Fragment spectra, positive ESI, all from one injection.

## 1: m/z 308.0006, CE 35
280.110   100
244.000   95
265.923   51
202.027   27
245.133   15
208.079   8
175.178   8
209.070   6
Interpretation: Reads as inorganic or metal-containing ion. A better scan would help confirm this. Observed at 323 s.

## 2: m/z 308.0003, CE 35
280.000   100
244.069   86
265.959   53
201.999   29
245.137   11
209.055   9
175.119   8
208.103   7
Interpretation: Reads as inorganic or metal-containing ion. A better scan would help confirm this. Observed at 297 s.

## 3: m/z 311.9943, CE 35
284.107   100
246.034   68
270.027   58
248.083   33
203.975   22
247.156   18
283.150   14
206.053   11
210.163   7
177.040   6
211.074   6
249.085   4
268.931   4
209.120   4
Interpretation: Reads as inorganic or metal-containing ion. A better scan would help confirm this. Observed at 320 s.

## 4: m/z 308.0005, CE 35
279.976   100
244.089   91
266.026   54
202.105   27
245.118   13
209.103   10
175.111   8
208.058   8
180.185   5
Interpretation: Reads as inorganic or metal-containing ion. A better scan would help confirm this. Observed at 321 s.

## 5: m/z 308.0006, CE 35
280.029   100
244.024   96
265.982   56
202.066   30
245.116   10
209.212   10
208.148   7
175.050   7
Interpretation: Reads as inorganic or metal-containing ion. A better scan would help confirm this. Observed at 299 s.

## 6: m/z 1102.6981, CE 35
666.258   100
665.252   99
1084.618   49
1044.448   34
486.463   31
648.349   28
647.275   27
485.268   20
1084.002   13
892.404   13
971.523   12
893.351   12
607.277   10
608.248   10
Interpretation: Tentatively Aureobasidin A, CCC(C)C1NC(=O)C2CCCN2C(=O)C(Cc2ccccc2)N(C)C(=O)C(Cc2ccccc2)NC(=O)C(C(C)C)N(C)C(=O)C(C(C)CC)OC(=O)C(C(C)(C)O)N(C)C(=O)C(CC(C)C)NC(=O)C(C(C)C)N(C)C1=O or a related isomer (C60H92N8O11, [M+H]+). What was isolated is the M+1 isotope of that ion. Observed at 296 s.

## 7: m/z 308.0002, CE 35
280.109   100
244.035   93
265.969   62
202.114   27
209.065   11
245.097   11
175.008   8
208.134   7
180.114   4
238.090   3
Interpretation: Reads as inorganic or metal-containing ion. A better scan would help confirm this. Observed at 313 s.

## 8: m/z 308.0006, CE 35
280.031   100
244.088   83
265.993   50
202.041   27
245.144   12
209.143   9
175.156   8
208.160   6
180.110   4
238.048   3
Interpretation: Reads as inorganic or metal-containing ion. A better scan would help confirm this. Observed at 302 s.

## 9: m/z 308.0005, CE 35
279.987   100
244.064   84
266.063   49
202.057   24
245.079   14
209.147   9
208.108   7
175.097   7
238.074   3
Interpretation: Reads as inorganic or metal-containing ion. A better scan would help confirm this. Observed at 319 s.

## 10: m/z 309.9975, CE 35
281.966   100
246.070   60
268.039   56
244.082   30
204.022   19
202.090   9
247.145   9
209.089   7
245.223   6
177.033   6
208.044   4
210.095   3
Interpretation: Reads as inorganic or metal-containing ion. A better scan would help confirm this. Observed at 302 s.

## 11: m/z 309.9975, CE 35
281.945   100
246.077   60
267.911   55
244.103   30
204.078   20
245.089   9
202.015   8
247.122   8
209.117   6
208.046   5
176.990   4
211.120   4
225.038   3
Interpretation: Reads as inorganic or metal-containing ion. A better scan would help confirm this. Observed at 299 s.

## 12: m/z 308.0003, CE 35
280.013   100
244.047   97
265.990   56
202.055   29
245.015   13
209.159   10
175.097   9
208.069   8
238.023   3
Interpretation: Reads as inorganic or metal-containing ion. A better scan would help confirm this. Observed at 318 s.

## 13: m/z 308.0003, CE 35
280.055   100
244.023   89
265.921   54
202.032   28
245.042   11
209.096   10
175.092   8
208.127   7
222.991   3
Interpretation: Reads as inorganic or metal-containing ion. A better scan would help confirm this. Observed at 308 s.

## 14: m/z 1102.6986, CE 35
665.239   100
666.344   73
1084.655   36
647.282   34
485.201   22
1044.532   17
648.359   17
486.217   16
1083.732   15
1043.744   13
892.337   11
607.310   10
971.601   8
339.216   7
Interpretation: Tentatively Aureobasidin A, CCC(C)C1NC(=O)C2CCCN2C(=O)C(Cc2ccccc2)N(C)C(=O)C(Cc2ccccc2)NC(=O)C(C(C)C)N(C)C(=O)C(C(C)CC)OC(=O)C(C(C)(C)O)N(C)C(=O)C(CC(C)C)NC(=O)C(C(C)C)N(C)C1=O or a related isomer (C60H92N8O11, [M+H]+). What was isolated is the M+1 isotope of that ion. Observed at 301 s.

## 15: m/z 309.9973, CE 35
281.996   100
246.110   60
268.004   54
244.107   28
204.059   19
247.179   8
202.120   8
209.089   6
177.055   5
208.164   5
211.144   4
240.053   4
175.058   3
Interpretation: Reads as inorganic or metal-containing ion. A better scan would help confirm this. Observed at 297 s.

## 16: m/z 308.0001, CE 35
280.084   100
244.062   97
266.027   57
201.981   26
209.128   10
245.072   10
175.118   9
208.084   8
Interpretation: Reads as inorganic or metal-containing ion. A better scan would help confirm this. Observed at 312 s.

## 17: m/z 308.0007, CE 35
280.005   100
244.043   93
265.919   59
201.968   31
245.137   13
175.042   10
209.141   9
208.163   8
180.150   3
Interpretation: Reads as inorganic or metal-containing ion. A better scan would help confirm this. Observed at 307 s.

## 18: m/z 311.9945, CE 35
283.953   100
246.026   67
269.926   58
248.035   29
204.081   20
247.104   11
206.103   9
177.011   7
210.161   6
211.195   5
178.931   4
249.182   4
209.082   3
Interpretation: Reads as inorganic or metal-containing ion. A better scan would help confirm this. Observed at 300 s.

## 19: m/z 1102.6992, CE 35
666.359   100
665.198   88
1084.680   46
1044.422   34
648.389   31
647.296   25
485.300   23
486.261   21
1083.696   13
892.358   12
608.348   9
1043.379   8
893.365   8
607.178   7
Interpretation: Tentatively Aureobasidin A, CCC(C)C1NC(=O)C2CCCN2C(=O)C(Cc2ccccc2)N(C)C(=O)C(Cc2ccccc2)NC(=O)C(C(C)C)N(C)C(=O)C(C(C)CC)OC(=O)C(C(C)(C)O)N(C)C(=O)C(CC(C)C)NC(=O)C(C(C)C)N(C)C1=O or a related isomer (C60H92N8O11, [M+H]+). What was isolated is the M+1 isotope of that ion. Observed at 314 s.

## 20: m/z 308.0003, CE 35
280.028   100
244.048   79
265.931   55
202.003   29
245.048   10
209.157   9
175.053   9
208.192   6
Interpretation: Reads as inorganic or metal-containing ion. A better scan would help confirm this. Observed at 315 s.

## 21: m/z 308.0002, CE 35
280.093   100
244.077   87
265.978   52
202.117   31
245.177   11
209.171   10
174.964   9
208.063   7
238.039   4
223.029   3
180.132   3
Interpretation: Reads as inorganic or metal-containing ion. A better scan would help confirm this. Observed at 300 s.

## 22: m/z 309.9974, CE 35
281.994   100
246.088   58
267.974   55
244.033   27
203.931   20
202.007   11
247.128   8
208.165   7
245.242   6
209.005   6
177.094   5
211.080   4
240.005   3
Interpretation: Reads as inorganic or metal-containing ion. A better scan would help confirm this. Observed at 305 s.

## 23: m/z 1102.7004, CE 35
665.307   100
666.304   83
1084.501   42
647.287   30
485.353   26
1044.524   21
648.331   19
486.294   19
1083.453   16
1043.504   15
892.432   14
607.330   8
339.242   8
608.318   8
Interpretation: Tentatively Aureobasidin A, CCC(C)C1NC(=O)C2CCCN2C(=O)C(Cc2ccccc2)N(C)C(=O)C(Cc2ccccc2)NC(=O)C(C(C)C)N(C)C(=O)C(C(C)CC)OC(=O)C(C(C)(C)O)N(C)C(=O)C(CC(C)C)NC(=O)C(C(C)C)N(C)C1=O or a related isomer (C60H92N8O11, [M+H]+). What was isolated is the M+1 isotope of that ion. Observed at 309 s.

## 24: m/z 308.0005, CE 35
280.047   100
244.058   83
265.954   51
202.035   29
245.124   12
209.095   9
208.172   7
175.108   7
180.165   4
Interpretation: Reads as inorganic or metal-containing ion. A better scan would help confirm this. Observed at 305 s.

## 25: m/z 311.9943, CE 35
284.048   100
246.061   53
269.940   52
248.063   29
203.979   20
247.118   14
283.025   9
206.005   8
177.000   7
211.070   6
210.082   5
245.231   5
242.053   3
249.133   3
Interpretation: Reads as inorganic or metal-containing ion. A better scan would help confirm this. Observed at 319 s.

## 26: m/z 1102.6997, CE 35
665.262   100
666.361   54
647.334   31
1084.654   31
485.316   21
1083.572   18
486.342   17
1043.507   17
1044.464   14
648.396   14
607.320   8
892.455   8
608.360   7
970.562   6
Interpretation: Tentatively Aureobasidin A, CCC(C)C1NC(=O)C2CCCN2C(=O)C(Cc2ccccc2)N(C)C(=O)C(Cc2ccccc2)NC(=O)C(C(C)C)N(C)C(=O)C(C(C)CC)OC(=O)C(C(C)(C)O)N(C)C(=O)C(CC(C)C)NC(=O)C(C(C)C)N(C)C1=O or a related isomer (C60H92N8O11, [M+H]+). What was isolated is the M+1 isotope of that ion. Observed at 312 s.

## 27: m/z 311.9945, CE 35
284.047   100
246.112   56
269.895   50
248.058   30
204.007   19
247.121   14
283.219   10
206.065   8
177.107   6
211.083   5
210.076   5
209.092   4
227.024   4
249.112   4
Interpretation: Reads as inorganic or metal-containing ion. A better scan would help confirm this. Observed at 322 s.

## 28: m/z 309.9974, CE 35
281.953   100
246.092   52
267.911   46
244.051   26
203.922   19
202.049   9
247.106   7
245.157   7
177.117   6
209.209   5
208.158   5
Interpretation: Reads as inorganic or metal-containing ion. Observed at 321 s.

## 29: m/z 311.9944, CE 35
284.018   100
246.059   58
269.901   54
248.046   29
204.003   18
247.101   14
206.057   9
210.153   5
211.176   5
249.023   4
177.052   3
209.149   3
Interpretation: Reads as inorganic or metal-containing ion. A better scan would help confirm this. Observed at 298 s.

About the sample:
Source given for the study: Brassica oleracea var. capitata
Acquired on: LTQ-FT (Thermo Fisher Scientific)
Run details: organism: Brassica oleracea var. capitata; cultivar: Teruyoshi; tissue: leaf
Project: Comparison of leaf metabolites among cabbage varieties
